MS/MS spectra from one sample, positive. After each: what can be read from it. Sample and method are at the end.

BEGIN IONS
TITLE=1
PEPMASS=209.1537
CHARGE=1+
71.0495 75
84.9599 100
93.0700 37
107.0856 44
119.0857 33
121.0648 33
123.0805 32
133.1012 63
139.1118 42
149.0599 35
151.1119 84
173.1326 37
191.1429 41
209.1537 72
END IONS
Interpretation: Ion C13H21O2+, likely [M+H]+ of C13H20O2; structure open. Confidence 0.78. RT = 196 s.
Fragment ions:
  71.0495 = C4H7O+
  93.0700 = C7H9+
  107.0856 = C8H11+
  119.0857 = C9H11+ (loss of C4H10O2)
  121.0648 = C8H9O+ (loss of C5H12O)
  123.0805 = C8H11O+ (loss of C5H10O)
  133.1012 = C10H13+ (loss of C3H8O2)
  139.1118 = C9H15O+ (loss of C4H6O)
  151.1119 = C10H15O+ (loss of C3H6O)
  173.1326 = C13H17+ (loss of 2 H2O)
  191.1429 = C13H19O+ (loss of H2O)
  209.1537 = C13H21O2+ (precursor)
Structure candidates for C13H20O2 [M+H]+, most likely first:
  CC(=O)C=CC12OC1(C)CCCC2(C)C, p=0.10
  CC(=O)C=CC1C(C)=CC(O)CC1(C)C, p=0.06
  not listed, p=0.84

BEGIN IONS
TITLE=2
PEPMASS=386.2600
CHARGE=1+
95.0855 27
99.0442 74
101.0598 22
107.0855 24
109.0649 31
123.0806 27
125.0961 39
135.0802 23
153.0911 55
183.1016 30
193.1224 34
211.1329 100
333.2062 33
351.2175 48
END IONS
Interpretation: Low-mass fragments fit 123.0806 C8H11O+, 109.0649 C7H9O+, 107.0855 C8H11+, 101.0598 C5H9O2+, 99.0442 C5H7O2+, 95.0855 C7H11+. RT = 197 s

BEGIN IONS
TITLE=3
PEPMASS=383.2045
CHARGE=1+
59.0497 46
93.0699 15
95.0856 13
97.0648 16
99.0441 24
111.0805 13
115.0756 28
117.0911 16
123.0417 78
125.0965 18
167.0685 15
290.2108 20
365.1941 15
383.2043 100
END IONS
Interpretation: Tentatively Tributyl citrate, CCCCOC(=O)CC(O)(CC(=O)OCCCC)C(=O)OCCCC (C18H32O7, [M+Na]+). This spectrum alone may not be enough to confirm it. Confidence 0.53. RT = 197 s.
Fragment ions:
  59.0497 = C3H7O+
  93.0699 = C7H9+
  95.0856 = C7H11+
  97.0648 = C6H9O+
  99.0441 = C5H7O2+
  111.0805 = C7H11O+
  115.0756 = C6H11O2+
  117.0911 = C6H13O2+
  123.0417 = C5H8NaO2+
  167.0685 = C7H12NaO3+
  365.1941 = C18H30NaO6+ (loss of H2O)
  383.2043 = C18H32NaO7+ (precursor)
Structure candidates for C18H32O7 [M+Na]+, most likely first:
  Tributyl citrate, CCCCOC(=O)CC(O)(CC(=O)OCCCC)C(=O)OCCCC, p=0.53
  not listed, p=0.47

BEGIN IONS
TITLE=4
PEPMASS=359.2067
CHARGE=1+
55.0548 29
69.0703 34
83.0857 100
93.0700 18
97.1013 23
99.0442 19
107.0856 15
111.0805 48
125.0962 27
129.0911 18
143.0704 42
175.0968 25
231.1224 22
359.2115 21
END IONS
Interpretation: Ion formula probably C18H31O7+. Confidence 0.57. RT = 197 s.
Fragment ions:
  55.0548 = C4H7+
  69.0703 = C5H9+
  83.0857 = C6H11+
  93.0700 = C7H9+
  97.1013 = C7H13+
  99.0442 = C5H7O2+
  107.0856 = C8H11+
  111.0805 = C7H11O+
  129.0911 = C7H13O2+
  143.0704 = C7H11O3+
  175.0968 = C8H15O4+
  231.1224 = C11H19O5+
Structure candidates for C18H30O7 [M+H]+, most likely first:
  9-[(8-carboxyoctanoyl)oxy]-9-oxononanoic acid, O=C(O)CCCCCCCC(=O)OC(=O)CCCCCCCC(=O)O, p=0.16
  not listed, p=0.84

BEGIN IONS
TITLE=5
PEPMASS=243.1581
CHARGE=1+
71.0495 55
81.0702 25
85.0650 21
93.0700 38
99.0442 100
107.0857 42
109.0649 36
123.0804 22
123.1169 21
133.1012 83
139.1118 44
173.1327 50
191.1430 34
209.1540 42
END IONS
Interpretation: Ion C13H23O4+, likely [M+H]+ of C13H22O4; structure open. Confidence 0.89. RT = 198 s.
Fragment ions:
  71.0495 = C4H7O+
  81.0702 = C6H9+
  85.0650 = C5H9O+
  93.0700 = C7H9+
  99.0442 = C5H7O2+
  107.0857 = C8H11+
  109.0649 = C7H9O+
  123.0804 = C8H11O+
  123.1169 = C9H15+
  133.1012 = C10H13+
  139.1118 = C9H15O+

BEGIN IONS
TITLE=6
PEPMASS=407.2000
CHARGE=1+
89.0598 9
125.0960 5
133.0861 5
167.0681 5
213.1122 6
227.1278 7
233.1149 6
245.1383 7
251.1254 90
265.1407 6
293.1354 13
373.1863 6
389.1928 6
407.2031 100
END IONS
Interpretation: Low-mass fragments fit 133.0861 C6H13O3+, 89.0598 C4H9O2+. RT = 198 s

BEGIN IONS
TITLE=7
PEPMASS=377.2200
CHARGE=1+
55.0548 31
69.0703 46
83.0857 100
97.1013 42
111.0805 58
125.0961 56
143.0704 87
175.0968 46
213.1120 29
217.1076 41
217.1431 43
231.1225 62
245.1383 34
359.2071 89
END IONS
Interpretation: Low-mass fragments fit 143.0704 C7H11O3+, 111.0805 C7H11O+, 97.1013 C7H13+, 83.0857 C6H11+, 69.0703 C5H9+, 55.0548 C4H7+. Formula candidates: C19H29N4O4+ (score 0.29, explains 100%). RT = 198 s

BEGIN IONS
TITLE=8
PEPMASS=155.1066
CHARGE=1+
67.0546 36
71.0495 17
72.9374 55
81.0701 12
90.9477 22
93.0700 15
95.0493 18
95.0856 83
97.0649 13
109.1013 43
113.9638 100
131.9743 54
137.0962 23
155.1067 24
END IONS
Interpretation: Ion C9H15O2+, likely [M+H]+ of C9H14O2; structure open. Confidence 0.75. RT = 198 s.
Fragment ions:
  67.0546 = C5H7+ (loss of C4H8O2)
  71.0495 = C4H7O+ (loss of C5H8O)
  81.0701 = C6H9+ (loss of C3H6O2)
  93.0700 = C7H9+ (loss of C2H6O2)
  95.0493 = C6H7O+ (loss of C3H8O)
  95.0856 = C7H11+ (loss of C2H4O2)
  97.0649 = C6H9O+ (loss of C3H6O)
  109.1013 = C8H13+ (loss of CH2O2)
  137.0962 = C9H13O+ (loss of H2O)
  155.1067 = C9H15O2+ (precursor)

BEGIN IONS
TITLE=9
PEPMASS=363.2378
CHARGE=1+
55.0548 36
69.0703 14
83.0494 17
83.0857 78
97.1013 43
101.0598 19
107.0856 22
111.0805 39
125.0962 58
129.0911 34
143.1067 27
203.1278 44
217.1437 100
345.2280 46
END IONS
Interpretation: Ion formula probably C18H35O7+. RT = 199 s.
Fragment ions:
  55.0548 = C4H7+
  69.0703 = C5H9+
  83.0494 = C5H7O+
  83.0857 = C6H11+
  97.1013 = C7H13+
  101.0598 = C5H9O2+
  107.0856 = C8H11+
  111.0805 = C7H11O+
  129.0911 = C7H13O2+
  143.1067 = C8H15O2+
  203.1278 = C10H19O4+
  217.1437 = C11H21O4+
  345.2280 = C18H33O6+ (loss of H2O)

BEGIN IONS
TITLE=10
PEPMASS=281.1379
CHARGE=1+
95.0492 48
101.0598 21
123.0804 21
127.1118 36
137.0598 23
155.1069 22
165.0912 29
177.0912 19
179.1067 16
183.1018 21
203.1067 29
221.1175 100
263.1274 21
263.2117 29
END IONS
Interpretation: Ion C15H21O5+, likely [M+H]+ of C15H20O5; structure open. Confidence 0.75. RT = 199 s.
Fragment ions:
  95.0492 = C6H7O+
  101.0598 = C5H9O2+
  123.0804 = C8H11O+
  127.1118 = C8H15O+
  137.0598 = C8H9O2+
  155.1069 = C9H15O2+
  165.0912 = C10H13O2+
  177.0912 = C11H13O2+
  179.1067 = C11H15O2+
  183.1018 = C10H15O3+ (loss of C5H6O2)
  203.1067 = C13H15O2+ (loss of C2H6O3)
  221.1175 = C13H17O3+ (loss of C2H4O2)
  263.1274 = C15H19O4+ (loss of H2O)
Structure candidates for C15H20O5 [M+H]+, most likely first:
  Phaseic acid, CC(C=CC1(O)C2(C)COC1(C)CC(=O)C2)=CC(=O)O, p=0.31
  not listed, p=0.69

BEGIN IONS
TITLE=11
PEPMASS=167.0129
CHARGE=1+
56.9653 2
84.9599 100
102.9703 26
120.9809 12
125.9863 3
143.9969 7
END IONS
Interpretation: Likely inorganic or metal-containing ion. Confidence 0.80. RT = 201 s

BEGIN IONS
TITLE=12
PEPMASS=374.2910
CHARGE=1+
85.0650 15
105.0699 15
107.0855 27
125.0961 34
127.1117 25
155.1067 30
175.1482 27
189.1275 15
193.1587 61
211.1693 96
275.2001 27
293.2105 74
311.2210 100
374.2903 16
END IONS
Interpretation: Ion formula probably C20H40NO5+. This spectrum alone may not be enough to confirm it. Confidence 0.51. RT = 201 s.
Fragment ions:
  85.0650 = C5H9O+
  105.0699 = C8H9+
  107.0855 = C8H11+
  127.1117 = C8H15O+
  155.1067 = C9H15O2+
  175.1482 = C13H19+
  189.1275 = C13H17O+
  193.1587 = C13H21O+
  211.1693 = C13H23O2+
  275.2001 = C18H27O2+ (loss of C2H13NO3)
  293.2105 = C18H29O3+ (loss of C2H11NO2)
  311.2210 = C18H31O4+ (loss of C2H9NO)
  374.2903 = C20H40NO5+ (precursor)

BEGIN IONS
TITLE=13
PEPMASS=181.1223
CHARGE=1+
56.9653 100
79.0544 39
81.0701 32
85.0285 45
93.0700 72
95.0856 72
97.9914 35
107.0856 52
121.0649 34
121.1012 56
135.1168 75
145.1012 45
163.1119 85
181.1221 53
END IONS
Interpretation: The ion is C11H17O2+. Confidence 1.00. RT = 203 s.
Fragment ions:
  79.0544 = C6H7+
  81.0701 = C6H9+
  85.0285 = C4H5O2+ (loss of C7H12)
  93.0700 = C7H9+ (loss of C4H8O2)
  95.0856 = C7H11+ (loss of C4H6O2)
  107.0856 = C8H11+ (loss of C3H6O2)
  121.0649 = C8H9O+ (loss of C3H8O)
  135.1168 = C10H15+ (loss of CH2O2)
  145.1012 = C11H13+ (loss of 2 H2O)
  163.1119 = C11H15O+ (loss of H2O)
  181.1221 = C11H17O2+ (precursor)

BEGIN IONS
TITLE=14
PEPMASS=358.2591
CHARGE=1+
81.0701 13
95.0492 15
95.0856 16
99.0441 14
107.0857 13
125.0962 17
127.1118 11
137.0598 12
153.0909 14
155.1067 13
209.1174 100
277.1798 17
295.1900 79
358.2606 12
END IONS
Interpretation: Ion C19H36NO5+, likely [M+NH4]+ of C19H32O5; structure open. This scan alone may not settle the call. Confidence 0.77. RT = 203 s.
Fragment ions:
  81.0701 = C6H9+
  95.0492 = C6H7O+
  95.0856 = C7H11+
  99.0441 = C5H7O2+
  107.0857 = C8H11+
  127.1118 = C8H15O+
  137.0598 = C8H9O2+
  153.0909 = C9H13O2+
  155.1067 = C9H15O2+
  277.1798 = C17H25O3+ (loss of C2H11NO2)
  295.1900 = C17H27O4+ (loss of C2H9NO)
  358.2606 = C19H36NO5+ (precursor)

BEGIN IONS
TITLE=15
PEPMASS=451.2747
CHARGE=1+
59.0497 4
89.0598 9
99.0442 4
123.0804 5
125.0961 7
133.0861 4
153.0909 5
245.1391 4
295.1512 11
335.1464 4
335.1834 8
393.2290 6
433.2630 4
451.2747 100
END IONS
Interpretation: Low-mass fragments fit 133.0861 C6H13O3+, 123.0804 C8H11O+, 99.0442 C5H7O2+, 89.0598 C4H9O2+, 59.0497 C3H7O+. RT = 204 s

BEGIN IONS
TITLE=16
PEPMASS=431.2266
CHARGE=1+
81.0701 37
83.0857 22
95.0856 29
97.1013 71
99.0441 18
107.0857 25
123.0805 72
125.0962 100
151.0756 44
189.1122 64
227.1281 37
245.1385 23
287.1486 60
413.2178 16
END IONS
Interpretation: Ion formula probably C21H35O9+. RT = 204 s.
Fragment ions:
  81.0701 = C6H9+
  83.0857 = C6H11+
  95.0856 = C7H11+
  97.1013 = C7H13+
  99.0441 = C5H7O2+
  107.0857 = C8H11+
  123.0805 = C8H11O+
  151.0756 = C9H11O2+
  189.1122 = C9H17O4+
  227.1281 = C12H19O4+
  245.1385 = C12H21O5+
  287.1486 = C14H23O6+
  413.2178 = C21H33O8+ (loss of H2O)

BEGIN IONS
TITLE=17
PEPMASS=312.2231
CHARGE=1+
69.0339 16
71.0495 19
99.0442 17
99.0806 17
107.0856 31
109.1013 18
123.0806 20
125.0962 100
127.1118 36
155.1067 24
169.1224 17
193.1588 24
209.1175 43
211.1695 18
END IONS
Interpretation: Low-mass fragments fit 109.1013 C8H13+, 107.0856 C8H11+, 99.0806 C6H11O+, 99.0442 C5H7O2+, 71.0495 C4H7O+, 69.0339 C4H5O+. RT = 204 s

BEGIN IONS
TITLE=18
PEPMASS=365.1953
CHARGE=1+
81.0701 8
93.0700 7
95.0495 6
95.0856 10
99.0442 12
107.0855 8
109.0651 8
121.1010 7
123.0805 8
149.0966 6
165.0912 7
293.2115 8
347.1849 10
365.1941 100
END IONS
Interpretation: The ion is C20H29O6+. This scan alone may not settle the call. Confidence 0.90. RT = 205 s.
Fragment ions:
  81.0701 = C6H9+
  93.0700 = C7H9+
  95.0495 = C6H7O+
  95.0856 = C7H11+
  99.0442 = C5H7O2+
  107.0855 = C8H11+
  109.0651 = C7H9O+
  123.0805 = C8H11O+
  149.0966 = C10H13O+
  165.0912 = C10H13O2+
  293.2115 = C18H29O3+ (loss of C2O3)
  347.1849 = C20H27O5+ (loss of H2O)
  365.1941 = C20H29O6+ (precursor)

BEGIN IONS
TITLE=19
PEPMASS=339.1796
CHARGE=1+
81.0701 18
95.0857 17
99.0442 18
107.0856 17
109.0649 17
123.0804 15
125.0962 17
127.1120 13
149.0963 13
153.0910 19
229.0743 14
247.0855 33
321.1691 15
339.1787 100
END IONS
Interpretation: Ion formula probably C18H27O6+. This ion alone may not settle the call. Confidence 0.76. RT = 205 s.
Fragment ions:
  81.0701 = C6H9+
  95.0857 = C7H11+
  99.0442 = C5H7O2+
  107.0856 = C8H11+
  109.0649 = C7H9O+
  123.0804 = C8H11O+
  127.1120 = C8H15O+
  149.0963 = C10H13O+
  153.0910 = C9H13O2+
  321.1691 = C18H25O5+ (loss of H2O)
  339.1787 = C18H27O6+ (precursor)

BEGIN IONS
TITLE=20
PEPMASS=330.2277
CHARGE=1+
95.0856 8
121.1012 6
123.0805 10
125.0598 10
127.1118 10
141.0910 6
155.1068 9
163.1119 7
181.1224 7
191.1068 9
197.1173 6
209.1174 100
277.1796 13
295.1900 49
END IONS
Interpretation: Ion C17H32NO5+, likely [M+NH4]+ of C17H28O5; structure open. Some main peaks are unassigned, so the spectrum may be mixed. RT = 206 s

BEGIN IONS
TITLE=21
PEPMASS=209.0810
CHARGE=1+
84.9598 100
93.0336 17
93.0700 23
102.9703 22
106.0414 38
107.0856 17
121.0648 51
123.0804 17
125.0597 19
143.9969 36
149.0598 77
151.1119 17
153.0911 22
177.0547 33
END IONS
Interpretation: The ion is C11H13O4+. Confidence 1.00. RT = 206 s.
Fragment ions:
  93.0336 = C6H5O+
  93.0700 = C7H9+
  106.0414 = C7H6O+•
  107.0856 = C8H11+
  121.0648 = C8H9O+ (loss of C3H4O3)
  123.0804 = C8H11O+ (loss of C3H2O3)
  125.0597 = C7H9O2+ (loss of C4H4O2)
  149.0598 = C9H9O2+ (loss of C2H4O2)
  153.0911 = C9H13O2+ (loss of C2O2)
  177.0547 = C10H9O3+ (loss of CH4O)

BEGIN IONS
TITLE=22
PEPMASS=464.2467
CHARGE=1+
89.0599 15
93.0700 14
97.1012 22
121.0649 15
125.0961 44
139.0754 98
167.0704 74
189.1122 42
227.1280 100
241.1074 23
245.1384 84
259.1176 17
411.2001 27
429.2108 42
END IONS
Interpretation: Ion formula probably C21H38NO10+. RT = 207 s.
Fragment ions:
  89.0599 = C4H9O2+
  93.0700 = C7H9+
  97.1012 = C7H13+
  121.0649 = C8H9O+
  139.0754 = C8H11O2+
  167.0704 = C9H11O3+
  189.1122 = C9H17O4+
  227.1280 = C12H19O4+
  241.1074 = C12H17O5+
  245.1384 = C12H21O5+
  259.1176 = C12H19O6+
  411.2001 = C21H31O8+ (loss of 2 H2O + NH3)
  429.2108 = C21H33O9+ (loss of H2O + NH3)

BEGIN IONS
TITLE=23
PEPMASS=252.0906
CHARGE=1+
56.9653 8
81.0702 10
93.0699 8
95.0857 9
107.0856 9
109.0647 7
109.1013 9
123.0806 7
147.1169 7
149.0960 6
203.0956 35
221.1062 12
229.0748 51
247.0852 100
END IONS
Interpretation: Low-mass fragments fit 149.0960 C10H13O+, 147.1169 C11H15+, 123.0806 C8H11O+, 109.1013 C8H13+, 109.0647 C7H9O+, 107.0856 C8H11+, 95.0857 C7H11+, 93.0699 C7H9+, 81.0702 C6H9+. RT = 207 s

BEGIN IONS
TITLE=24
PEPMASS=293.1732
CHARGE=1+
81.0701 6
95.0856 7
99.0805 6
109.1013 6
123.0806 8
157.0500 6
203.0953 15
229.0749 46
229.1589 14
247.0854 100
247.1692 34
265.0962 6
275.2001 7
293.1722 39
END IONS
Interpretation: Ion formula probably C17H25O4+. This scan alone may not settle the call. Some main peaks are unassigned, so the spectrum may be mixed. RT = 208 s

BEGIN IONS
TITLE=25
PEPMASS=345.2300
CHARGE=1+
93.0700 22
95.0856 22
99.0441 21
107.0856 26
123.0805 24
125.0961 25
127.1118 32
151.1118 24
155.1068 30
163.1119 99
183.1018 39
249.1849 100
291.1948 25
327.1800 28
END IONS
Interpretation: Low-mass fragments fit 155.1068 C9H15O2+, 151.1118 C10H15O+, 127.1118 C8H15O+, 123.0805 C8H11O+, 107.0856 C8H11+, 99.0441 C5H7O2+, 95.0856 C7H11+, 93.0700 C7H9+. RT = 208 s

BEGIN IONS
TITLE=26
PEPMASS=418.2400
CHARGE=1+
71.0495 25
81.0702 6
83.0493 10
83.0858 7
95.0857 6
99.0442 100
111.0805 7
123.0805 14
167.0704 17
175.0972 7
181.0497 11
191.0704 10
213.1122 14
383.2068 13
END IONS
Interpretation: Low-mass fragments fit 123.0805 C8H11O+, 111.0805 C7H11O+, 99.0442 C5H7O2+, 95.0857 C7H11+, 83.0858 C6H11+, 83.0493 C5H7O+, 81.0702 C6H9+, 71.0495 C4H7O+. Formula candidates: C18H37NNaO8+ (score 0.09, explains 91%). RT = 208 s

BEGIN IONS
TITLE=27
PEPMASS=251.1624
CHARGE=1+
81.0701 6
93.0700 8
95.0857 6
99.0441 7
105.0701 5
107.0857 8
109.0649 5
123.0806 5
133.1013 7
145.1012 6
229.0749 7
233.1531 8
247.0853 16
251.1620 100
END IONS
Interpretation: Losses from the precursor: H2O to 233.1531. Low-mass fragments fit 145.1012 C11H13+, 133.1013 C10H13+, 123.0806 C8H11O+, 109.0649 C7H9O+, 107.0857 C8H11+, 99.0441 C5H7O2+, 95.0857 C7H11+, 93.0700 C7H9+, 81.0701 C6H9+. RT = 209 s

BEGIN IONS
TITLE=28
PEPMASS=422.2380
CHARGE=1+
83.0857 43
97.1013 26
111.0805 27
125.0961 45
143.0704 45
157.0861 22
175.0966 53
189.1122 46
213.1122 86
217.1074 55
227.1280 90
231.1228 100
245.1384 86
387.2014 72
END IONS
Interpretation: Ion formula probably C19H36NO9+. RT = 209 s.
Fragment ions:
  83.0857 = C6H11+
  97.1013 = C7H13+
  111.0805 = C7H11O+
  143.0704 = C7H11O3+
  157.0861 = C8H13O3+
  175.0966 = C8H15O4+
  189.1122 = C9H17O4+
  213.1122 = C11H17O4+
  217.1074 = C10H17O5+
  227.1280 = C12H19O4+
  231.1228 = C11H19O5+
  245.1384 = C12H21O5+
  387.2014 = C19H31O8+ (loss of H2O + NH3)

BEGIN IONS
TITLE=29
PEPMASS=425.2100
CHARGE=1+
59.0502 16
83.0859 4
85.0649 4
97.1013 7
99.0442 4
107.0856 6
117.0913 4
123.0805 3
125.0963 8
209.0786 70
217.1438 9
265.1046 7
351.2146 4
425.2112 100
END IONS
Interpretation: Low-mass fragments fit 117.0913 C6H13O2+, 107.0856 C8H11+, 99.0442 C5H7O2+, 97.1013 C7H13+, 85.0649 C5H9O+, 83.0859 C6H11+. RT = 209 s

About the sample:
Organism: Homo sapiens
Acquired on: Q Exactive
Preparation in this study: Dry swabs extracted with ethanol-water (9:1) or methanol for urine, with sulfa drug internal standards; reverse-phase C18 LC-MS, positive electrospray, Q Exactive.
Sample: clinical group: healthy; material: nasal cavity; method: C18 positive ESI, Q Exactive; extract: ethanol-water (9:1)
Dataset: Amerindians UrbanizationGradient
Keywords: feces, urine, skin, urban
